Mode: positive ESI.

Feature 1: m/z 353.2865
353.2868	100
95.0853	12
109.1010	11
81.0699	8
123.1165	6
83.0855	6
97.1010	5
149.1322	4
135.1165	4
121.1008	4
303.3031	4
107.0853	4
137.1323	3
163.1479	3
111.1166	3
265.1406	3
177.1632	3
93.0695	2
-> Low-mass fragments fit 109.1010 C8H13+, 95.0853 C7H11+, 81.0699 C6H9+. Ranked ion formulas (unconfirmed): C22H41OS+ 0.15. tR 6.9 min.

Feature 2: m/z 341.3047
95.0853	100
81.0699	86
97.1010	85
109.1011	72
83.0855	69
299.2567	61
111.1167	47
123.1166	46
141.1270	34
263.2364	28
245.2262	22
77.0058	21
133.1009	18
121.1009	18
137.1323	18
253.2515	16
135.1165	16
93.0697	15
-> Fragment formulas: 97.1010 C7H13+, 95.0853 C7H11+, 81.0699 C6H9+. Tentatively the lipid MG 18:0 (C21H42O4, [M+H-H2O]+). tR 7.0 min.

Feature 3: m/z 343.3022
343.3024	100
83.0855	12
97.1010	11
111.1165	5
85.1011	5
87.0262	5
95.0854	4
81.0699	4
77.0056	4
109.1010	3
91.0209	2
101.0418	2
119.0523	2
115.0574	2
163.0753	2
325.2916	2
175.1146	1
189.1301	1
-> Losses from the precursor: H2O to 325.2916. Low-mass fragments fit 111.1165 C8H15+, 97.1010 C7H13+, 83.0855 C6H11+. Ranked ion formulas (unconfirmed): C21H43OS+ 0.31. tR 7.1 min.

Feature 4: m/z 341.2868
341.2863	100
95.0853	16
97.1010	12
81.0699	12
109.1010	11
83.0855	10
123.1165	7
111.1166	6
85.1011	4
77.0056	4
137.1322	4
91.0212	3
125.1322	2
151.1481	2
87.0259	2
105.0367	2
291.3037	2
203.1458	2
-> Low-mass fragments fit 97.1010 C7H13+, 95.0853 C7H11+, 81.0699 C6H9+. Ranked ion formulas (unconfirmed): C21H41OS+ 0.20. tR 6.9 min.

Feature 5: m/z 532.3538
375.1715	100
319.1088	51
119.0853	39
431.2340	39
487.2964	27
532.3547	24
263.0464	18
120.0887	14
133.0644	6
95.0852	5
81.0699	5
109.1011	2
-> Losses from the precursor: C2H7N to 487.2964. Low-mass fragments fit 119.0853 C9H11+, 95.0852 C7H11+. tR 6.5 min.

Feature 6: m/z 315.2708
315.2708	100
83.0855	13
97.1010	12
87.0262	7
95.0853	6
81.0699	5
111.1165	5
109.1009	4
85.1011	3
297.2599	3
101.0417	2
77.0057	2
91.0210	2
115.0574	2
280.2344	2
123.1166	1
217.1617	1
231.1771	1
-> Losses from the precursor: H2O to 297.2599. Fragment formulas: 111.1165 C8H15+, 97.1010 C7H13+, 95.0853 C7H11+, 87.0262 C4H7S+, 83.0855 C6H11+, 81.0699 C6H9+. C19H39OS+; most likely C19H38OS as [M+H]+. No structure assigned. tR 6.7 min.

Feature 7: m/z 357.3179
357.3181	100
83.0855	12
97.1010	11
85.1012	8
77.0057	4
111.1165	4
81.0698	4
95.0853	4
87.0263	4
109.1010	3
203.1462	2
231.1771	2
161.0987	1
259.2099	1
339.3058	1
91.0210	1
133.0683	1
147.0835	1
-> Fragment formulas: 97.1010 C7H13+, 83.0855 C6H11+. Best ion formula, uncertain: C22H45OS+. tR 7.3 min.

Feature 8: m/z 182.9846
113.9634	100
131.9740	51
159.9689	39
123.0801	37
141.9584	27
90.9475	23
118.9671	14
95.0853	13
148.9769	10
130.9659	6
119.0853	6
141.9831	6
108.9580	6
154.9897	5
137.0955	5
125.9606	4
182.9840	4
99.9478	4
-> Likely inorganic or metal-containing ion. tR 7.4 min.

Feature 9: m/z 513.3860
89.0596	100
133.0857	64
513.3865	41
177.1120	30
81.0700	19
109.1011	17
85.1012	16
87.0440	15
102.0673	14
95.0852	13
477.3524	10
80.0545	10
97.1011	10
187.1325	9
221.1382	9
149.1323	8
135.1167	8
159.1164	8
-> Low-mass fragments fit 133.0857 C6H13O3+, 89.0596 C4H9O2+, 81.0700 C6H9+. Possible markers: 133.0857 (polyethylene glycol unit), 89.0596 (polyethylene glycol unit). Ranked ion formulas (unconfirmed): C28H53N2O6+ 0.10. tR 6.8 min.

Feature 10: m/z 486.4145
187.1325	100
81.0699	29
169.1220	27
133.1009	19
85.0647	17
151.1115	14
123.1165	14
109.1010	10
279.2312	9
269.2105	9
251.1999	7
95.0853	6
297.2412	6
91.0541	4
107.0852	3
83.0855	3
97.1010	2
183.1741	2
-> Best ion formula, uncertain: C28H56NO5+. tR 7.1 min.

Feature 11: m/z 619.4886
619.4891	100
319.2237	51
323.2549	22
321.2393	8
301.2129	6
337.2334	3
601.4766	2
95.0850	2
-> Best ion formula, uncertain: C36H68NaO6+. Another ion of the same compound would help confirm this. tR 7.2 min.

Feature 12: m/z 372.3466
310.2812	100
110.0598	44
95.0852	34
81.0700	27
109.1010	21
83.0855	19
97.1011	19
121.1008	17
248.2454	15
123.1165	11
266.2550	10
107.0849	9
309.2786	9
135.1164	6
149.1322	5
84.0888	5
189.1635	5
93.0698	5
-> Ion formula C22H46NO3+; adduct and structure open. A better scan would help confirm this. tR 6.8 min.

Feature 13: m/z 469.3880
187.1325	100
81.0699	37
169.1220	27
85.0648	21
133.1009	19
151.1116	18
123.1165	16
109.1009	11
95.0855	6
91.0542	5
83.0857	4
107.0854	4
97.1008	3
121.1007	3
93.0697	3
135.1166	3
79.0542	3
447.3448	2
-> Ranked ion formulas (unconfirmed): C28H53O5+ 0.78. The first would be C28H52O5 as [M+H]+. Under C28H53O5+: assigned ions: 187.1325 C10H19O3+, 169.1220 C10H17O2+, 151.1116 C10H15O+, 133.1009 C10H13+, 85.0648 C5H9O+, 81.0699 C6H9+. tR 7.1 min.

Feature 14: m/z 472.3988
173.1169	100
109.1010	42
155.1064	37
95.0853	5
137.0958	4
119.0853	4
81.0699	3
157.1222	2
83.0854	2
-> Best ion formula, uncertain: C27H54NO5+. Another ion of the same compound would help confirm this. tR 6.9 min.

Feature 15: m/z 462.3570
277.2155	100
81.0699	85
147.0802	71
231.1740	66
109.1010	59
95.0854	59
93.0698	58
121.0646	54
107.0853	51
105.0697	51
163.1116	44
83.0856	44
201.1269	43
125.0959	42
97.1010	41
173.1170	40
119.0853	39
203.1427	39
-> Ranked ion formulas (unconfirmed): C28H48NO4+ 0.82. The first would be C28H47NO4 as [M+H]+. Under C28H48NO4+: assigned ions: 277.2155 C18H29O2+, 81.0699 C6H9+. tR 6.8 min.

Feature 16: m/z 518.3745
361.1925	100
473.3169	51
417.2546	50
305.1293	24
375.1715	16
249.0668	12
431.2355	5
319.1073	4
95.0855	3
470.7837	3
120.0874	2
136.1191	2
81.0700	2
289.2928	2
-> Losses from the precursor: C2H7N to 473.3169. Ranked ion formulas (unconfirmed): C31H53NO3P+ 0.11. tR 7.4 min.

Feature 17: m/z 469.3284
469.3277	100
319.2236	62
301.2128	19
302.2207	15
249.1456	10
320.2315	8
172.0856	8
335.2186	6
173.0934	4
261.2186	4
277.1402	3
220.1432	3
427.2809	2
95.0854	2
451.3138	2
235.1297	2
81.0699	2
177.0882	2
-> Best ion formula, uncertain: C30H45O4+. A better scan would help confirm this. tR 6.6 min.

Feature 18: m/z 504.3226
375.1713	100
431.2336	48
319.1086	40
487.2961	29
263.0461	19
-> Losses from the precursor: NH3 to 487.2961. Tentatively CC(C)(C)c1cc2c(c(C(C)(C)C)c1)OP(=O)(O)Oc1c(cc(C(C)(C)C)cc1C(C)(C)C)C2 (C29H43O4P, [M+NH4]+). tR 6.7 min.
Ranked candidates for C29H43O4P [M+NH4]+: CC(C)(C)c1cc2c(c(C(C)(C)C)c1)OP(=O)(O)Oc1c(cc(C(C)(C)C)cc1C(C)(C)C)C2 (0.63) | something else (0.37)

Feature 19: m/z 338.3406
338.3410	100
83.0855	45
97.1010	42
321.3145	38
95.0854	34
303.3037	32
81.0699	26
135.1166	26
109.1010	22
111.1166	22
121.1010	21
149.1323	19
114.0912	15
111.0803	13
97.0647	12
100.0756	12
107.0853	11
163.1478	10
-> Losses from the precursor: NH3 to 321.3145, H2O + NH3 to 303.3037. Assigned ions: 321.3145 C22H41O+, 97.1010 C7H13+, 95.0854 C7H11+, 83.0855 C6H11+. C22H44NO+; most likely C22H43NO as [M+H]+. No structure assigned. Likely class: Fatty Acyls. tR 7.3 min.

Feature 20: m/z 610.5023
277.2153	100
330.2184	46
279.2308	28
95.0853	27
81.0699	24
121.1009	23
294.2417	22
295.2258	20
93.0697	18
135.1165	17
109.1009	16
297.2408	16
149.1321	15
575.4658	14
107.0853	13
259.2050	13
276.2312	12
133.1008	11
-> Losses from the precursor: H2O + NH3 to 575.4658. Best ion formula, uncertain: C36H68NO6+. tR 7.2 min.

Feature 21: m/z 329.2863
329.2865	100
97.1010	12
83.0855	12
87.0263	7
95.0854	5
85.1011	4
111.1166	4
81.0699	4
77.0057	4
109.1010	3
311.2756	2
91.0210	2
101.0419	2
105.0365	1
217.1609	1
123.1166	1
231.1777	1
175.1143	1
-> Losses from the precursor: H2O to 311.2756. C20H41OS+; most likely C20H40OS as [M+H]+. No structure assigned. tR 6.9 min.

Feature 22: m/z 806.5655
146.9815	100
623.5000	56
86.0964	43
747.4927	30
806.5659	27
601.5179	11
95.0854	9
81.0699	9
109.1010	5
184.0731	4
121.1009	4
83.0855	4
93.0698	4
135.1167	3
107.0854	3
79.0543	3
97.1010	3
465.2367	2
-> Losses from the precursor: C3H9N to 747.4927. Fragment formulas: 146.9815 C2H5NaO4P+, 86.0964 C5H12N+. C44H82NNaO8P+; most likely C44H82NO8P as [M+Na]+. No structure assigned. Likely class: Glycerophospholipids. tR 6.8 min.

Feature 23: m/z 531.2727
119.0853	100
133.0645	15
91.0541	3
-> Best ion formula, uncertain: C34H35N4O2+. Another ion of the same compound would help confirm this. tR 6.5 min.

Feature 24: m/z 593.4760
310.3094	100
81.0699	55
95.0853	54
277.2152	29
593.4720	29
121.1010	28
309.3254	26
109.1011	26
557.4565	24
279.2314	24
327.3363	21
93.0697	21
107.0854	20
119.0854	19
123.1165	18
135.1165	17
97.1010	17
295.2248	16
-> Losses from the precursor: 2 H2O to 557.4565. Best ion formula, uncertain: C36H65O6+. tR 6.9 min.

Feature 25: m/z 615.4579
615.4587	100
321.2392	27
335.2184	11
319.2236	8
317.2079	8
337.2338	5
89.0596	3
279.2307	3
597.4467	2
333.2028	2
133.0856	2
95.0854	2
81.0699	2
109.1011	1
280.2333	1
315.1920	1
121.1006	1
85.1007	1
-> Main product ions: 335.2184 C18H32NaO4+, 321.2392 C18H34NaO3+, 319.2236 C18H32NaO3+. Best ion formula, uncertain: C36H64NaO6+. tR 7.1 min.

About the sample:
Sample origin: Homo sapiens
Acquired on: Q Exactive
Extract: methanol-water (1:1)
Method: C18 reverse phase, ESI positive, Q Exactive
Material: tooth powder
Clinical group: no disease reported
Project: phase2 1000 teeth
